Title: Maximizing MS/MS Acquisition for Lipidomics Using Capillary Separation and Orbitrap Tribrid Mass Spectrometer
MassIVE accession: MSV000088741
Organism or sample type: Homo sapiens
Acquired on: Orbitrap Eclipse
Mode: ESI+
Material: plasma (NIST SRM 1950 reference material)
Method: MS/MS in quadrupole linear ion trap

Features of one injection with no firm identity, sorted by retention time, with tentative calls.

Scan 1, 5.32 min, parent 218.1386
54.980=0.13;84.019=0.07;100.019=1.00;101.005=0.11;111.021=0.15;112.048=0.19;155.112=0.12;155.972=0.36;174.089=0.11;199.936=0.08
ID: Best ion formula, uncertain: C10H20NO4+.

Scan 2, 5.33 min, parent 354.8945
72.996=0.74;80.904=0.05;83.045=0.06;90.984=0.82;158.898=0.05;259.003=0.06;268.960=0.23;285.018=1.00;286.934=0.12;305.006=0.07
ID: Reads as inorganic or metal-containing ion.

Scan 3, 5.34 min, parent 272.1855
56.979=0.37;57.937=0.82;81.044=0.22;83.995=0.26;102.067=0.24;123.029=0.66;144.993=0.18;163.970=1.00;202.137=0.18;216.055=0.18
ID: Unassigned.

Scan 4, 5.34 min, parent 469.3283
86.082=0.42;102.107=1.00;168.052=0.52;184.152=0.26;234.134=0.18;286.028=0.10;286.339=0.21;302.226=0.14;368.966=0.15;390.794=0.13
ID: Best ion formula, uncertain: C28H46NaO4+. This ion alone may not settle the call.

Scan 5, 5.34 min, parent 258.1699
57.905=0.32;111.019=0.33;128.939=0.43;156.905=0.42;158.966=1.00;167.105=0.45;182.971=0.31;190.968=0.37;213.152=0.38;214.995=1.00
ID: Mass differences fit C3H9NO2 to 167.105.

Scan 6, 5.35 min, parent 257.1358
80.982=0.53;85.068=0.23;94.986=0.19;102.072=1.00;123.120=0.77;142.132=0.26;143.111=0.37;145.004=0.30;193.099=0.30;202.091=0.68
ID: No annotation.

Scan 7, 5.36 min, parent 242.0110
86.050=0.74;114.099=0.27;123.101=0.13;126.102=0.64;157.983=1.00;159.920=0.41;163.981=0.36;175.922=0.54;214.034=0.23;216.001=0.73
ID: No confident match or formula.

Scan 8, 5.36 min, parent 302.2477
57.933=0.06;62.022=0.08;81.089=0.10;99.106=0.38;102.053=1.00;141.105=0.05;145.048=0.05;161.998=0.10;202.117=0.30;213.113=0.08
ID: Best ion formula, uncertain: C20H32NO+. Much of the strong signal is not assigned to this ion.

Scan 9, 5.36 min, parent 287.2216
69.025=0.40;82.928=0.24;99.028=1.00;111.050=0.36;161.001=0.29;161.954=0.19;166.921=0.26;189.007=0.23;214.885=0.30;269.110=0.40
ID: Best ion formula, uncertain: C16H31O4+. Much of the strong signal is not assigned to this ion.

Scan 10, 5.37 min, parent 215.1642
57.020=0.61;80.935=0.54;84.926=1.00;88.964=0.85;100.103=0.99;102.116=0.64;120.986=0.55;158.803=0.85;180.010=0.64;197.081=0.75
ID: Unassigned.

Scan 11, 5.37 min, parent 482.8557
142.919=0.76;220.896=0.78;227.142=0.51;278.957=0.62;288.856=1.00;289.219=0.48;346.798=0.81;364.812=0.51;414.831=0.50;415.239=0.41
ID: Reads as inorganic or metal-containing ion.

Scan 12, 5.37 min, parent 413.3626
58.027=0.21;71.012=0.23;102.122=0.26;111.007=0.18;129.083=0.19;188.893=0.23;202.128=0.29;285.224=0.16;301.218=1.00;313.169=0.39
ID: Not annotated.

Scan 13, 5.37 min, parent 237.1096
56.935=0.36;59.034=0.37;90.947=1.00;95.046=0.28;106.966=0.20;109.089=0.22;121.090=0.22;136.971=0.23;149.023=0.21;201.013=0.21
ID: Unknown.

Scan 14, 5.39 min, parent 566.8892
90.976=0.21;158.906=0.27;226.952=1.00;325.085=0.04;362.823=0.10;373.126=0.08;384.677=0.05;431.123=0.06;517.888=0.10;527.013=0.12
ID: Reads as inorganic or metal-containing ion.

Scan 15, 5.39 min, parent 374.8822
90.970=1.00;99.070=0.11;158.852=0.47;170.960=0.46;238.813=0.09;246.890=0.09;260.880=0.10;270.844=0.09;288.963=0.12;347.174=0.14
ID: Reads as inorganic or metal-containing ion.

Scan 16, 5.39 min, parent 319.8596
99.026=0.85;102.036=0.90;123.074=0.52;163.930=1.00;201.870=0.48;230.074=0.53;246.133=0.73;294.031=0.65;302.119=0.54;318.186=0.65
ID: No annotation.

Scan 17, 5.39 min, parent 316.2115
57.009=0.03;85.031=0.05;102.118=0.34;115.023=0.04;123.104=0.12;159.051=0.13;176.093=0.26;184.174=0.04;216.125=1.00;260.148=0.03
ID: Best ion formula, uncertain: C16H30NO5+.

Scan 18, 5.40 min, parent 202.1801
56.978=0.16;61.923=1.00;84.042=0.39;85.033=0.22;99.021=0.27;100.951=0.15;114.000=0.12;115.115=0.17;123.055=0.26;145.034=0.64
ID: No annotation.

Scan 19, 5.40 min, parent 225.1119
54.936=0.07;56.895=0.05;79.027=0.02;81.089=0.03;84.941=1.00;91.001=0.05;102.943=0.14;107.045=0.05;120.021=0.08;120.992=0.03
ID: The ion is C12H17O4+. This scan alone may not settle the call. Much of the strong signal is not assigned to this ion.

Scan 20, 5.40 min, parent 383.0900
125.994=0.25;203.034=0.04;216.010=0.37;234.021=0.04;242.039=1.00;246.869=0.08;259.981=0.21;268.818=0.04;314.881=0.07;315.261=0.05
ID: Candidate ion formulas, none certain: C16H19N2O7S+ (53% of fragment height).

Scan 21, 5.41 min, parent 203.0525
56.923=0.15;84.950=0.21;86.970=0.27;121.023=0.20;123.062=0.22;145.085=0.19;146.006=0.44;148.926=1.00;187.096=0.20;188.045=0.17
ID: No confident match or formula.

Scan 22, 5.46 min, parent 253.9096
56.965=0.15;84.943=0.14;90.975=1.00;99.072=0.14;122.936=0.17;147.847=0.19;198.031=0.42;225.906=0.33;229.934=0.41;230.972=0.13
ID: Reads as inorganic or metal-containing ion.

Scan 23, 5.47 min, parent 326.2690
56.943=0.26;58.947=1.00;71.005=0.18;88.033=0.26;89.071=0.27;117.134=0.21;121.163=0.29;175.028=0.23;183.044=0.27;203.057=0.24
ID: Best ion formula, uncertain: C19H36NO3+. Much of the strong signal is not assigned to this ion.

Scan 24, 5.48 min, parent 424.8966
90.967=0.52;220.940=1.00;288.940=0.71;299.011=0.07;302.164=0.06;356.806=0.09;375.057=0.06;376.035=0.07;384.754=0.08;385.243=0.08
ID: Reads as inorganic or metal-containing ion.

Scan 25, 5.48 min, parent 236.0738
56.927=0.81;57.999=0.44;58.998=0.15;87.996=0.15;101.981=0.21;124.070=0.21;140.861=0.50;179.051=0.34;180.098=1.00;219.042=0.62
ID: Best ion formula, uncertain: C12H14NO2S+.

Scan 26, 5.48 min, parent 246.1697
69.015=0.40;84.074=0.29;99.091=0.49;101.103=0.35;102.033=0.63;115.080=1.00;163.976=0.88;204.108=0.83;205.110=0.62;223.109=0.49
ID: Best ion formula, uncertain: C12H24NO4+. This scan alone may not settle the call. Much of the strong signal is not assigned to this ion.

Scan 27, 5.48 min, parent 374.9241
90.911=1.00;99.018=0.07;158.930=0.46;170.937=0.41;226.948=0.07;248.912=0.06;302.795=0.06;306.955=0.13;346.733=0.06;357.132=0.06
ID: Reads as inorganic or metal-containing ion.

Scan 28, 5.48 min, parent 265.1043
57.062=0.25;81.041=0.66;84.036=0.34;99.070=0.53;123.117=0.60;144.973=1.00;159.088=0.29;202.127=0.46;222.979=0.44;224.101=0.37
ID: Unknown.

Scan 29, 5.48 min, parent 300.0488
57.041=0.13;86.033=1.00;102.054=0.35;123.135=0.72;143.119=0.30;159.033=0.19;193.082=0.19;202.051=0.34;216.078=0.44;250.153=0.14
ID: Unassigned.

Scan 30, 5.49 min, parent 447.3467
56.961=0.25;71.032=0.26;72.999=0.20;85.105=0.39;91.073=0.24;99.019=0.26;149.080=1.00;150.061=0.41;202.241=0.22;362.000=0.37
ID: The ion is C28H47O4+. Much of the strong signal is not assigned to this ion.

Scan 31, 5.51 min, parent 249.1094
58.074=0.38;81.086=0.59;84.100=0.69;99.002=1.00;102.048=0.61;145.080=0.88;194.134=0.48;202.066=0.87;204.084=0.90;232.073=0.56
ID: The ion is C12H18NaO4+. This ion alone may not settle the call. Much of the strong signal is not assigned to this ion.

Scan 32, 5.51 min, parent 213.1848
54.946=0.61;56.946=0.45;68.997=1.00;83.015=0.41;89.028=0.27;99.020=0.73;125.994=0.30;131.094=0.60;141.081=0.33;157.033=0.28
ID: Best ion formula, uncertain: C13H25O2+. Much of the strong signal is not assigned to this ion.

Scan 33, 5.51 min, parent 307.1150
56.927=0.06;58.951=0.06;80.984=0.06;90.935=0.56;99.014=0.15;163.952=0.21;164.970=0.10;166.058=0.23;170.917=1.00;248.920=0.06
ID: Best ion formula, uncertain: C14H20NaO6+. This ion alone may not settle the call. Much of the strong signal is not assigned to this ion.

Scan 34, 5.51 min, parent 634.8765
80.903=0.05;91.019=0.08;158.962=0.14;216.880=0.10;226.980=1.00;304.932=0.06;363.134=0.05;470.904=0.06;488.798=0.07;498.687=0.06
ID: Reads as inorganic or metal-containing ion.
